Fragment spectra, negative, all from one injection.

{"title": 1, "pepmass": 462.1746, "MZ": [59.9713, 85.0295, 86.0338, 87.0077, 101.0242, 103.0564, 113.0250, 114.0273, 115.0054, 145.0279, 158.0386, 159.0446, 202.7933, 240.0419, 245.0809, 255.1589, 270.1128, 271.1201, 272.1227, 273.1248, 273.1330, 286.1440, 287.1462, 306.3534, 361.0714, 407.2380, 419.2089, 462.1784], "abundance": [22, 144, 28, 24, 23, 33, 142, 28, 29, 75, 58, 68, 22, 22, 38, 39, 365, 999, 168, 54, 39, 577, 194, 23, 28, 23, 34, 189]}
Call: Ion formula probably C23H28NO9-. Confidence 0.59. tR 6.3 min. Collision energy 15.
Assigned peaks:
m/z 462.1784 C23H28NO9- (precursor)
m/z 286.1440 C17H20NO3-
m/z 271.1201 C13H19O6-
m/z 270.1128 C16H16NO3-
m/z 159.0446 C10H7O2-
m/z 113.0250 C5H5O3-
m/z 85.0295 C4H5O2-

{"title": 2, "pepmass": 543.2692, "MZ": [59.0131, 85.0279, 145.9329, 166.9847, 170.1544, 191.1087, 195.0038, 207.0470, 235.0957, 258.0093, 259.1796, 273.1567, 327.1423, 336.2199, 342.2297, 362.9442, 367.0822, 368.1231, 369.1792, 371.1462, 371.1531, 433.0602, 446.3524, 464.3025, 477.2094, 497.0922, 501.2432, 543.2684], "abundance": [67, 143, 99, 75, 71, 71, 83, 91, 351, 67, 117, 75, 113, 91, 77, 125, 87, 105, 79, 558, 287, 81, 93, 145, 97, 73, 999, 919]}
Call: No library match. No confident formula. tR 6.3 min. Collision energy 15.

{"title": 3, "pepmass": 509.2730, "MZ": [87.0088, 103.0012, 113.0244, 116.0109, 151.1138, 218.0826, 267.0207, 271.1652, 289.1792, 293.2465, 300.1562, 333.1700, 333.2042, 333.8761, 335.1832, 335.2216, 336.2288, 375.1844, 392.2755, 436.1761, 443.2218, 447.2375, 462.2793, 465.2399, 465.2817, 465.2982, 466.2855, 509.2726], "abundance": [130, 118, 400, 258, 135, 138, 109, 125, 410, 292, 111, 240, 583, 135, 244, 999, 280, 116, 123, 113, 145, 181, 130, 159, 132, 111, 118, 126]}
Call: Ion formula probably C27H41O9-. A better scan would help confirm this. Confidence 0.87. tR 6.3 min. Collision energy 15.
Chance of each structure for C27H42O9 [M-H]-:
CC12CCC(O)CC1CCC1C2CCC2(C)C(C(=O)COC3OC(C(=O)O)C(O)C(O)C3O)CCC12: 16%
other: 84%
Assigned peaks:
m/z 509.2726 C27H41O9- (precursor)
m/z 447.2375 C25H35O7- (loss of C2H6O2)
m/z 375.1844 C21H27O6-
m/z 335.2216 C20H31O4-
m/z 333.1700 C19H25O5-
m/z 293.2465 C19H33O2-
m/z 289.1792 C18H25O3-
m/z 151.1138 C10H15O-
m/z 113.0244 C5H5O3-
m/z 87.0088 C3H3O3-

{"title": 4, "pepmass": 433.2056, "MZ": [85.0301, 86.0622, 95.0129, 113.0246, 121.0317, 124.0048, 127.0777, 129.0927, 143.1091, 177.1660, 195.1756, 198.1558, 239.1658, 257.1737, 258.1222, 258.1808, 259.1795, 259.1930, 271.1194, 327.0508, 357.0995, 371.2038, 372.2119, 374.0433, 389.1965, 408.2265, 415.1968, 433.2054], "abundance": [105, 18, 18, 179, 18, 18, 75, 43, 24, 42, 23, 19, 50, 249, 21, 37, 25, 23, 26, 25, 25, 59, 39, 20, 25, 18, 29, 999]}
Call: C20H33O10-; most likely C20H34O10 as [M-H]-. No structure assigned. A better scan would help confirm this. Confidence 0.88. tR 6.4 min. Collision energy 15.
Assigned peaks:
m/z 433.2054 C20H33O10- (precursor)
m/z 415.1968 C20H31O9- (loss of H2O)
m/z 271.1194 C13H19O6-
m/z 259.1930 C14H27O4-
m/z 257.1737 C14H25O4-
m/z 239.1658 C14H23O3-
m/z 195.1756 C13H23O-
m/z 177.1660 C13H21-
m/z 143.1091 C8H15O2-
m/z 129.0927 C7H13O2-
m/z 127.0777 C7H11O2-
m/z 113.0246 C5H5O3-
m/z 95.0129 C5H3O2-
m/z 85.0301 C4H5O2-

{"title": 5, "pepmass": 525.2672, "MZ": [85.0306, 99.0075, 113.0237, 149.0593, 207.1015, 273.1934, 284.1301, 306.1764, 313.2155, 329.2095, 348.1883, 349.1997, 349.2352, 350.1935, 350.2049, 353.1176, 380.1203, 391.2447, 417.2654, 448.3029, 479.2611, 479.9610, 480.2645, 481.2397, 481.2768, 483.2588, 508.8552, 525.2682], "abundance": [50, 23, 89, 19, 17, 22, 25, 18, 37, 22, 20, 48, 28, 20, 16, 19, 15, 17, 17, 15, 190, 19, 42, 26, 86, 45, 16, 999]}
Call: Ion formula probably C27H41O10-. A better scan would help confirm this. Confidence 0.78. tR 6.4 min. Collision energy 15.
Assigned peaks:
m/z 525.2682 C27H41O10- (precursor)
m/z 483.2588 C25H39O9- (loss of C2H2O)
m/z 481.2768 C26H41O8- (loss of CO2)
m/z 479.2611 C26H39O8- (loss of CH2O2)
m/z 417.2654 C25H37O5-
m/z 349.1997 C20H29O5-
m/z 329.2095 C21H29O3-
m/z 313.2155 C21H29O2-
m/z 207.1015 C12H15O3-
m/z 113.0237 C5H5O3-
m/z 99.0075 C4H3O3-
m/z 85.0306 C4H5O2-

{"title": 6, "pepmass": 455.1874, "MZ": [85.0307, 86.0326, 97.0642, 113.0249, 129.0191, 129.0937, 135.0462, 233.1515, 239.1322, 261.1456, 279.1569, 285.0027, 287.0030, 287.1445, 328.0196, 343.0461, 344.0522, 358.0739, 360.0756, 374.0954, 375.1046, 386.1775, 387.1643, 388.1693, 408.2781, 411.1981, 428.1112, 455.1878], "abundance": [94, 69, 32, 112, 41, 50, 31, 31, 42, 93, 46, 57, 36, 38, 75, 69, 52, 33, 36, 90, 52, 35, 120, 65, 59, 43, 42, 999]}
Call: Ion formula C20H32NaO10-; adduct and structure open. This ion alone may not settle the call. tR 6.4 min. Collision energy 15.

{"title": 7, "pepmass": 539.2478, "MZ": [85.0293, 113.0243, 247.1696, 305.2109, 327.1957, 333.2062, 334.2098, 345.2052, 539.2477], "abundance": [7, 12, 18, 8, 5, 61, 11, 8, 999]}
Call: Ion formula probably C27H39O11-. This ion alone may not settle the call. Confidence 0.53. tR 6.4 min. Collision energy 15.
Assigned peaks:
m/z 539.2477 C27H39O11- (precursor)
m/z 345.2052 C21H29O4-
m/z 333.2062 C20H29O4-
m/z 327.1957 C21H27O3-
m/z 305.2109 C19H29O3-
m/z 247.1696 C16H23O2-
m/z 113.0243 C5H5O3-
m/z 85.0293 C4H5O2-

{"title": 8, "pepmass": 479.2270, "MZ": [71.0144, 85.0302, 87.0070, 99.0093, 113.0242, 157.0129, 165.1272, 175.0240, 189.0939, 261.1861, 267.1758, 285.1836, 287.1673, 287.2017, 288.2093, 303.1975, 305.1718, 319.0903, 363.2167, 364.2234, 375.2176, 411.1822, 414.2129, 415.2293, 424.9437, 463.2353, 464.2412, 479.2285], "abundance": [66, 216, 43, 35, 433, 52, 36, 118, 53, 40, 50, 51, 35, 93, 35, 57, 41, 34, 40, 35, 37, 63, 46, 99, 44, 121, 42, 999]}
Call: Ion formula probably C25H35O9-. Confidence 0.60. tR 6.4 min. Collision energy 15.
Chance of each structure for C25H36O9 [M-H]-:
11-Oxo-androsterone glucuronide, CC12CC(=O)C3C(CCC4CC(OC5OC(C(=O)O)C(O)C(O)C5O)CCC43C)C1CCC2=O: 14%
other: 86%
Assigned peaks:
m/z 479.2285 C25H35O9- (precursor)
m/z 411.1822 C24H27O6- (loss of CH8O3)
m/z 375.2176 C22H31O5-
m/z 363.2167 C21H31O5-
m/z 303.1975 C19H27O3-
m/z 287.2017 C19H27O2-
m/z 287.1673 C18H23O3-
m/z 285.1836 C19H25O2-
m/z 267.1758 C19H23O-
m/z 261.1861 C17H25O2-
m/z 189.0939 C12H13O2-
m/z 175.0240 C6H7O6-
m/z 165.1272 C11H17O-
m/z 113.0242 C5H5O3-
m/z 99.0093 C4H3O3-
m/z 85.0302 C4H5O2-
m/z 71.0144 C3H3O2-

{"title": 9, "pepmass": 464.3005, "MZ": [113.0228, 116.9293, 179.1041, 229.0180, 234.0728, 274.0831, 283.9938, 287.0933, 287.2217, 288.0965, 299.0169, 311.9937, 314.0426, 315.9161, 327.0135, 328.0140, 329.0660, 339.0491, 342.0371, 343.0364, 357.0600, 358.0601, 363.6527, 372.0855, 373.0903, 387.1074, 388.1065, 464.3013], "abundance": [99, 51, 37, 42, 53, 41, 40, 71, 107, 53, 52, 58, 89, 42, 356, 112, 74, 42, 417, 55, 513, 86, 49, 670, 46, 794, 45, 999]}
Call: Ion formula probably C26H42NO6-. A better scan would help confirm this. Some main peaks are unassigned, so the spectrum may be mixed. tR 6.5 min. Collision energy 15.

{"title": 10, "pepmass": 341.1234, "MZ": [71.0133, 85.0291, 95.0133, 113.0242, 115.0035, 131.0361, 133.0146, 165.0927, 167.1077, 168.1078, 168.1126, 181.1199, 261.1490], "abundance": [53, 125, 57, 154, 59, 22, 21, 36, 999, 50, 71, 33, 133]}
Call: Ion formula probably C16H21O8-. A better scan would help confirm this. Confidence 0.83. tR 6.5 min. Collision energy 15.
Assigned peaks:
m/z 167.1077 C10H15O2-
m/z 115.0035 C4H3O4-
m/z 113.0242 C5H5O3-
m/z 95.0133 C5H3O2-
m/z 85.0291 C4H5O2-
m/z 71.0133 C3H3O2-

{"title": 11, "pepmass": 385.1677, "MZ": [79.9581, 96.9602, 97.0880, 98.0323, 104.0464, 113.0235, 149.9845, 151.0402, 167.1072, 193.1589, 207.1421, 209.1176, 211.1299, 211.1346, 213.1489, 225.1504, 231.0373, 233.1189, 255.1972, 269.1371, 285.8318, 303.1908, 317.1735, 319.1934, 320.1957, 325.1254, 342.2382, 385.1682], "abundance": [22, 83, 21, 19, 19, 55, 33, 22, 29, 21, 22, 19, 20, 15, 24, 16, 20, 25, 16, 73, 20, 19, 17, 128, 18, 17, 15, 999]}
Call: C19H29O6S-; most likely C19H30O6S as [M-H]-. No structure assigned. A better scan would help confirm this. Confidence 0.90. tR 6.6 min. Collision energy 15.
Chance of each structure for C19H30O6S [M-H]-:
CC12CCC(OS(=O)(=O)O)CC1=CCC1C2CCC2(C)C(O)C(O)CC12: 9%
CC12CCC3C(CCC4C(O)C(OS(=O)(=O)O)CCC43C)C1CCC2=O: 7%
11-beta-Hydroxyandrosterone-3-sulfate, CC12CC(O)C3C(CCC4CC(OS(=O)(=O)O)CCC43C)C1CCC2=O: 7%
CC12CCC(O)CC1=CC(O)C1C2CCC2(C)C(OS(=O)(=O)O)CCC12: 3%
other: 74%
Assigned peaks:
m/z 385.1682 C19H29O6S- (precursor)
m/z 319.1934 C19H27O4- (loss of H2O2S)
m/z 317.1735 C19H25O4- (loss of H4O2S)
m/z 269.1371 C18H21S-
m/z 255.1972 C15H27O3-
m/z 233.1189 C14H17O3-
m/z 225.1504 C13H21O3-
m/z 213.1489 C12H21O3-
m/z 211.1346 C12H19O3-
m/z 209.1176 C12H17O3-
m/z 207.1421 C10H23O2S-
m/z 193.1589 C13H21O-
m/z 167.1072 C10H15O2-
m/z 151.0402 C8H7O3-
m/z 113.0235 C5H5O3-
m/z 96.9602 HO4S-

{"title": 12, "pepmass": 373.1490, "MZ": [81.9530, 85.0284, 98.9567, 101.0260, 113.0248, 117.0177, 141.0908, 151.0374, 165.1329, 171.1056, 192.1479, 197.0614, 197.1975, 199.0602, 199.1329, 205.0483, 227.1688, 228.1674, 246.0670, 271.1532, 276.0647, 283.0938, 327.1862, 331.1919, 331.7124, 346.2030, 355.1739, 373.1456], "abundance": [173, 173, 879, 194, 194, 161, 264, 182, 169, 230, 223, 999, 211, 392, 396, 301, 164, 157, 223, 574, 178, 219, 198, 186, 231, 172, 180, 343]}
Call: Ion formula probably C17H25O9-. This ion alone may not settle the call. tR 6.6 min. Collision energy 15.

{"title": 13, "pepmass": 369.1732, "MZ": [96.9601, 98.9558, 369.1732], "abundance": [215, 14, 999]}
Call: Likely epiandrosterone sulfate, CC12CCC3C(CCC4CC(OS(=O)(=O)O)CCC43C)C1CCC2=O (C19H30O5S, [M-H]-). Confidence 0.78. tR 6.6 min. Collision energy 15.
Chance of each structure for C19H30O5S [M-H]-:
epiandrosterone sulfate, CC12CCC3C(CCC4CC(OS(=O)(=O)O)CCC43C)C1CCC2=O: 78%
4-androsten-3beta,17beta-diol 17-sulfate, CC12CCC(O)C=C1CCC1C2CCC2(C)C(OS(=O)(=O)O)CCC12: 5%
other: 17%
Assigned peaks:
m/z 369.1732 C19H29O5S- (precursor)
m/z 96.9601 HO4S- hydrogen sulfate

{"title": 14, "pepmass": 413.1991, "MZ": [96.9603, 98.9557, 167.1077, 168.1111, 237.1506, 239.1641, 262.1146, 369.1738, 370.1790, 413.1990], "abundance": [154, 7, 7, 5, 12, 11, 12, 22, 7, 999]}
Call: Ion formula probably C21H31O8-. The selected precursor is its M+2 isotope peak. tR 6.6 min. Collision energy 15.

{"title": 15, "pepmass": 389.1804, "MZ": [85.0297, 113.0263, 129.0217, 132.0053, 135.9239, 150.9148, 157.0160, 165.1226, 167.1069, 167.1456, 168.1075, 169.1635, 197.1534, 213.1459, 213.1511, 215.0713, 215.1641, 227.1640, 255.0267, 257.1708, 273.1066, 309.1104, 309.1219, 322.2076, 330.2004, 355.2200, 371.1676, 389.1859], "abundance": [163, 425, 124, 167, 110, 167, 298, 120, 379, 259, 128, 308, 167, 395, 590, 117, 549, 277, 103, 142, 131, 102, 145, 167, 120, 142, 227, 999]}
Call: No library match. No confident formula. Mass differences fit C6H8O6 to 213.1511. tR 6.6 min. Collision energy 15.

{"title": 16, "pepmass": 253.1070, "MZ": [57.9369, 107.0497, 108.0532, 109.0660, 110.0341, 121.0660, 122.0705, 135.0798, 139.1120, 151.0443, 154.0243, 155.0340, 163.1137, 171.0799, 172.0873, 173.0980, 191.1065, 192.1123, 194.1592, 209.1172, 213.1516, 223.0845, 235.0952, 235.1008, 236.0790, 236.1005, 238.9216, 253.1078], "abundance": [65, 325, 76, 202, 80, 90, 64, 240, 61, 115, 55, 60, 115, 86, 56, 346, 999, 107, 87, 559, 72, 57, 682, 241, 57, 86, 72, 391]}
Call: Ion formula probably C13H17O5-. Confidence 0.82. tR 6.7 min. Collision energy 15.
Assigned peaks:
m/z 253.1078 C13H17O5- (precursor)
m/z 209.1172 C12H17O3- (loss of CO2)
m/z 191.1065 C12H15O2- (loss of CH2O3)
m/z 173.0980 C12H13O- (loss of CH4O4)
m/z 163.1137 C11H15O- (loss of C2H2O4)
m/z 155.0340 C7H7O4- (loss of C6H10O)
m/z 139.1120 C9H15O-
m/z 121.0660 C8H9O-
m/z 109.0660 C7H9O-
m/z 107.0497 C7H7O-

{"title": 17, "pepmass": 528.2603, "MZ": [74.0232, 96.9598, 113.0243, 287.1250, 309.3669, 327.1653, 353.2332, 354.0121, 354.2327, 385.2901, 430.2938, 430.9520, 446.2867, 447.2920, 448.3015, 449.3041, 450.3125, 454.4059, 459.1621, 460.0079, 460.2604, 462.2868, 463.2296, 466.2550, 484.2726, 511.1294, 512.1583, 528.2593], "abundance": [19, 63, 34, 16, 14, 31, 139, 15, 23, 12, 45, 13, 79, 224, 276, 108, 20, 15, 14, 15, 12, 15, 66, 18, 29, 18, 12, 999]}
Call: Ion formula C26H42NO8S-; adduct and structure open. A better scan would help confirm this. tR 6.7 min. Collision energy 15.

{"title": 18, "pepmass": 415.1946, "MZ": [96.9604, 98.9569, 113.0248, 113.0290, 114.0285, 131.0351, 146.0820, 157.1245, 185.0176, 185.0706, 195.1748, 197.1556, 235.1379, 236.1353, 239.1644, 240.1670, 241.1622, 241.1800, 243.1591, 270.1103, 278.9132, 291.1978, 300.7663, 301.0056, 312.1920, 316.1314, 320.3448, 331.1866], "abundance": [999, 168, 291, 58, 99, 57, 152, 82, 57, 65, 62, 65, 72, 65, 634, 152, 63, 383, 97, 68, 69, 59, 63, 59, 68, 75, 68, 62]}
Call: Ion formula probably C20H31O9-. A better scan would help confirm this. tR 6.7 min. Collision energy 15.

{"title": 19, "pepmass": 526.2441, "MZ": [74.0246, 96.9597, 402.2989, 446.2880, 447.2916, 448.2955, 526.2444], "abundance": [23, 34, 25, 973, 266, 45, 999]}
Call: Ion formula probably C26H40NO8S-. Confidence 0.54. tR 6.8 min. Collision energy 15.
Assigned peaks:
m/z 526.2444 C26H40NO8S- (precursor)
m/z 446.2880 C26H40NO5- (loss of SO3)

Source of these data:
MS platform: Waters SYNAPT G2-S
